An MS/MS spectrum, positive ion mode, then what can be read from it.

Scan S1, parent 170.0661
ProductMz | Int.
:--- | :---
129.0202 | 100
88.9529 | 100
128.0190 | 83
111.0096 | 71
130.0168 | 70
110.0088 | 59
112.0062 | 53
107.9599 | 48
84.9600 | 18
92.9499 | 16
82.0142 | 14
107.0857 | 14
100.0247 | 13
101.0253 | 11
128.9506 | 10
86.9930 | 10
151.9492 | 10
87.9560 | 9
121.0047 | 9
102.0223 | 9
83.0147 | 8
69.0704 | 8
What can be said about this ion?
Best ion formula, uncertain: C5H8N5O2+. This ion alone may not settle the call. Much of the strong signal is not assigned to this ion. Retention time: 1.2 min.

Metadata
Listed for the study as a whole: Bacteria, Fungi
Mass spectrometer: Q Exactive Plus
Sample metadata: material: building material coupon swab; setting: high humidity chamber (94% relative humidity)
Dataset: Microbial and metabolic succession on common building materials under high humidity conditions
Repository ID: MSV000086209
